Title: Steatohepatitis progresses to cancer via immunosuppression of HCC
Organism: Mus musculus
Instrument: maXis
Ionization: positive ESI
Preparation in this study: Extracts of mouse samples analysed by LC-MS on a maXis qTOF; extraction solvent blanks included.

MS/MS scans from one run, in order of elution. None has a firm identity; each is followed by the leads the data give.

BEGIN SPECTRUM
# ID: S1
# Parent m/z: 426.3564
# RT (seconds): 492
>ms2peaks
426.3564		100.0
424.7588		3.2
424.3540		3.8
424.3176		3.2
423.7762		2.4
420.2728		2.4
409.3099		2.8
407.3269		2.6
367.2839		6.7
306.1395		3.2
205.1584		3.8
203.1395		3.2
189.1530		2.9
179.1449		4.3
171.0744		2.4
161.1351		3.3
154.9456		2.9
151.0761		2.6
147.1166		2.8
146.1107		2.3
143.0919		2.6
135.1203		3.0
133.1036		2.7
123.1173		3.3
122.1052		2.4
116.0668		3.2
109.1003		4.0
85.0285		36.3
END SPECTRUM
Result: The ion is C25H48NO4+. A better scan would help confirm this.
Fragment ions: 426.3564: C25H48NO4+ (precursor) | 367.2839: C22H39O4+ | 205.1584: C14H21O+ | 151.0761: C9H11O2+ | 147.1166: C11H15+ | 123.1173: C9H15+ | 85.0285: C4H5O2+

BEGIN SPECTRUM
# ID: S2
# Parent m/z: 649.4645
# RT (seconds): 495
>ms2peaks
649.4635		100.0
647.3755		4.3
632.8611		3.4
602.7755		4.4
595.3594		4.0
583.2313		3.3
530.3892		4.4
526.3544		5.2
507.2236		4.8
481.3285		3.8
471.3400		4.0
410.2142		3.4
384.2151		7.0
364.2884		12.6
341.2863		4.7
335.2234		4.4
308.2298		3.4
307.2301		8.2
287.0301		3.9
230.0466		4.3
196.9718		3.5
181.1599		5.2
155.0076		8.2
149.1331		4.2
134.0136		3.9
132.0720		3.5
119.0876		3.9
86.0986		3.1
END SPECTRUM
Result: Tentative composition C36H66NaO8+. Another ion of the same compound would help confirm this.

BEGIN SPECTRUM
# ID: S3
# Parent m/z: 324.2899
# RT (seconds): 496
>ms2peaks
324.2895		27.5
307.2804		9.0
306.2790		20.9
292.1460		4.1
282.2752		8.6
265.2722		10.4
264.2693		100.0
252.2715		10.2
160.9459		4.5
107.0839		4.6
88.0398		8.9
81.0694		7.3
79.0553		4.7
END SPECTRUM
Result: The ion is C20H38NO2+. A better scan would help confirm this.
Fragment ions: 324.2895: C20H38NO2+ (precursor) | 306.2790: C20H36NO+ | 264.2693: C18H34N+ | 88.0398: C3H6NO2+ | 81.0694: C6H9+ | 79.0553: C6H7+

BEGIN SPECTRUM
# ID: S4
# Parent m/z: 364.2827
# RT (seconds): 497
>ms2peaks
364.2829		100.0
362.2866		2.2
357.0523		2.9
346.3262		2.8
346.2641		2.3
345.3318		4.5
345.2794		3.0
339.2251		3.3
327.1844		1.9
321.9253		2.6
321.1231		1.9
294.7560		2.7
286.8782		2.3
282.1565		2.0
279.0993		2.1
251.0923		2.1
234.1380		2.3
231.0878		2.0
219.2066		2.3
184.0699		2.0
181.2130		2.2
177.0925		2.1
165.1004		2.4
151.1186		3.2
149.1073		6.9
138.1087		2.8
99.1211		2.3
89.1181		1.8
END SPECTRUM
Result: The ion is C20H39NNaO3+. Another ion of the same compound would help confirm this.

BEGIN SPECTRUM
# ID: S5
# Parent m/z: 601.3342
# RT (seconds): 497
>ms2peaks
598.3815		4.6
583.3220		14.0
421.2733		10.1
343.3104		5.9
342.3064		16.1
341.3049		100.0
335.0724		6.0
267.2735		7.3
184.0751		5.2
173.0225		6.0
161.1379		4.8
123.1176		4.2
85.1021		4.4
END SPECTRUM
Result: Likely the lipid LPI 18:0 (C27H53O12P, [M+H]+). A better scan would help confirm this.
Fragment ions: 421.2733: C21H42O6P+ | 341.3049: C21H41O3+ | 123.1176: C9H15+ | 85.1021: C6H13+

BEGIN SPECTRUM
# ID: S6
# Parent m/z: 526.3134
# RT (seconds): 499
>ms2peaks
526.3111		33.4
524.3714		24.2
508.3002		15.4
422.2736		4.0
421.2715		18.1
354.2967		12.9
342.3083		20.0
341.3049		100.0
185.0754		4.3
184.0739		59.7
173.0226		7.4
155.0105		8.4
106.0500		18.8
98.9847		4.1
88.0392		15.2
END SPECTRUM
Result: Tentatively the lipid LPS 18:0 (C24H48NO9P, [M+H]+).
Fragment ions: 526.3111: C24H49NO9P+ (precursor) | 421.2715: C21H42O6P+ | 341.3049: C21H41O3+ | 184.0739: C5H15NO4P+ | 155.0105: C3H8O5P+ | 106.0500: C3H8NO3+ | 98.9847: H4O4P+ | 88.0392: C3H6NO2+

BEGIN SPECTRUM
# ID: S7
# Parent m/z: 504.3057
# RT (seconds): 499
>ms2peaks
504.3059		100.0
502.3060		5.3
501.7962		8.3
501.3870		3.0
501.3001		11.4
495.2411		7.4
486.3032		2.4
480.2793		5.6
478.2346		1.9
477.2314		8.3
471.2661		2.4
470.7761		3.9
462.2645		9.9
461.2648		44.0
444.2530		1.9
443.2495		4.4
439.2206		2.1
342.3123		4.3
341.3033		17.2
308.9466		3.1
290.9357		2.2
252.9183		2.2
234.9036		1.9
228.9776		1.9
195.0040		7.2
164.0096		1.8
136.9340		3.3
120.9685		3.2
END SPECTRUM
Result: Tentative composition C23H48NNaO7P+. A better scan would help confirm this.

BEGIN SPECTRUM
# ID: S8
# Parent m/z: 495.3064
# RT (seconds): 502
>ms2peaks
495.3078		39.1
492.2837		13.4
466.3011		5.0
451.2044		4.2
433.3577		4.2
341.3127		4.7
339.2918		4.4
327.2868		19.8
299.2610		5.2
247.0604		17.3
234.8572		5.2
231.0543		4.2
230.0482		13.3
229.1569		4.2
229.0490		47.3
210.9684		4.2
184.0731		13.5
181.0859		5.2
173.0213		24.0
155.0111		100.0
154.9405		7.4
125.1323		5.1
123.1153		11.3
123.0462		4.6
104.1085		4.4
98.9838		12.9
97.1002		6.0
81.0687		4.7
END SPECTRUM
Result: Tentatively the lipid LPG O-18:2 (C24H47O8P, [M+H]+).
Fragment ions: 495.3078: C24H48O8P+ (precursor) | 339.2918: C21H39O3+ | 184.0731: C9H12O4+• | 181.0859: C10H13O3+ | 173.0213: C3H10O6P+ | 155.0111: C3H8O5P+ | 125.1323: C9H17+ | 98.9838: H4O4P+

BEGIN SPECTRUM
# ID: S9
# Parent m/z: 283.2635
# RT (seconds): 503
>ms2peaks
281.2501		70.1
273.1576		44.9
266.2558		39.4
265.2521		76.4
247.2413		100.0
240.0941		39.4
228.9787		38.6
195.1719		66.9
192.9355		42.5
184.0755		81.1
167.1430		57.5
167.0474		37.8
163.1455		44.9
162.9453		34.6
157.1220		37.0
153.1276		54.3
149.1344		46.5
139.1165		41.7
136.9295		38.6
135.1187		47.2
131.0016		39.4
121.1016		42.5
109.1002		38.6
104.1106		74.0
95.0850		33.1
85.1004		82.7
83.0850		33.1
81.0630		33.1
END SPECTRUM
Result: Low-mass fragments fit 95.0850 C7H11+, 83.0850 C6H11+.

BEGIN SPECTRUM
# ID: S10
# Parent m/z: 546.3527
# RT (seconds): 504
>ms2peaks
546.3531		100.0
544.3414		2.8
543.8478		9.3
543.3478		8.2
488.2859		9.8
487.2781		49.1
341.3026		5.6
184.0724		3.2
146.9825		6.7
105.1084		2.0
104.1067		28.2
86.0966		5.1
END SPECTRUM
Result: Tentatively the lipid LPC 18:0 (C26H54NO7P, [M+Na]+).

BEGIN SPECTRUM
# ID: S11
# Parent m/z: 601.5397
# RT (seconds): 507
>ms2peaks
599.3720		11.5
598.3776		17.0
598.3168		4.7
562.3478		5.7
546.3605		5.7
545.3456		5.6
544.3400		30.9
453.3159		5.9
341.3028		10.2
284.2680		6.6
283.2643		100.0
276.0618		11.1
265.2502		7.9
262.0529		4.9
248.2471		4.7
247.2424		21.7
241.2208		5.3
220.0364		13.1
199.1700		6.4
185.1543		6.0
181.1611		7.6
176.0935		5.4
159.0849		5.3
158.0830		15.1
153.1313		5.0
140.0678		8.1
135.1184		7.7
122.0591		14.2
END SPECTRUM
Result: Tentative composition C36H73O6+.

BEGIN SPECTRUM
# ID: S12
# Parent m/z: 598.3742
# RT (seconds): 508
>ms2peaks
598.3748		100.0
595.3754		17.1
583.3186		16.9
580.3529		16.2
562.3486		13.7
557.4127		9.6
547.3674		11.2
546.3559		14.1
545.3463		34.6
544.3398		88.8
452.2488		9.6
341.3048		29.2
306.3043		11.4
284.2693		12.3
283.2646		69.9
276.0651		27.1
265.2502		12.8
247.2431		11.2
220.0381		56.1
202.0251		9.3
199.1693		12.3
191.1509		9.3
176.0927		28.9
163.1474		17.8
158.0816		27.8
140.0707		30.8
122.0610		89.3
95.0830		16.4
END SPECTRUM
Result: Candidate ion formulas, none certain: C35H52NO7+ (score 0.63, explains 70%). Under C35H52NO7+: assigned ions: 545.3463 C32H49O7+, 341.3048 C21H41O3+, 283.2646 C18H35O2+, 276.0651 C17H10NO3+, 247.2431 C18H31+, 199.1693 C12H23O2+, 176.0927 C7H14NO4+, 158.0816 C7H12NO3+, 140.0707 C7H10NO2+, 122.0610 C7H8NO+.

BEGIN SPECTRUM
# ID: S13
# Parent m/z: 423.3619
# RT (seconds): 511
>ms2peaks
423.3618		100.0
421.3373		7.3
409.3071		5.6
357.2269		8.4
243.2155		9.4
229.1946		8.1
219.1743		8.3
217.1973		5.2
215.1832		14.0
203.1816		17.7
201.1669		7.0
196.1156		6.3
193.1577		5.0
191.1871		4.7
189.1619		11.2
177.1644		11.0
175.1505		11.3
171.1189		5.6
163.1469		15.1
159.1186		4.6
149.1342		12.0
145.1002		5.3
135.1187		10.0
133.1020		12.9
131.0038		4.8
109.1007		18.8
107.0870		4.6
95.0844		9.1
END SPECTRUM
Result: Tentative composition C30H47O+.

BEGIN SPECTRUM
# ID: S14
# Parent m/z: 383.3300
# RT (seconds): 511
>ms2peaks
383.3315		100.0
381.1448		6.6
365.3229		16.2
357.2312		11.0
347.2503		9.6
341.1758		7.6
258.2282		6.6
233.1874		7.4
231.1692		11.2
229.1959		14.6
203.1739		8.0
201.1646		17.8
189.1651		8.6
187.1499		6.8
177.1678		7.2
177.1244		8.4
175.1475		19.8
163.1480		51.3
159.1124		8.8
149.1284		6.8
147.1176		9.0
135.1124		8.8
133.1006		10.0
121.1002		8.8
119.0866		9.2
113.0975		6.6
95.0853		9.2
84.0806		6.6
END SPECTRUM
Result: Low-mass fragments fit 163.1480 C12H19+, 149.1284 C6H17N2O2+, 147.1176 C11H15+, 135.1124 C5H15N2O2+, 119.0866 C9H11+, 95.0853 C7H11+, 84.0806 C5H10N+.

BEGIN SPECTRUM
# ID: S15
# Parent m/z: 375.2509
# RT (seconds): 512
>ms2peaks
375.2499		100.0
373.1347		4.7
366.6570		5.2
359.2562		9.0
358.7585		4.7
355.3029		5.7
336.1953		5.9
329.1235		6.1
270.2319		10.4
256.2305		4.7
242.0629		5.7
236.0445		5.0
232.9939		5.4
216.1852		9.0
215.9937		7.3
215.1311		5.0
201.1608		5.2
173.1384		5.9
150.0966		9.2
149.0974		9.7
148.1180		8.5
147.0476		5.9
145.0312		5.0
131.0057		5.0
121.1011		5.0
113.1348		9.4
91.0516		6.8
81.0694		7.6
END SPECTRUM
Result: Tentative composition C21H36NaO4+.
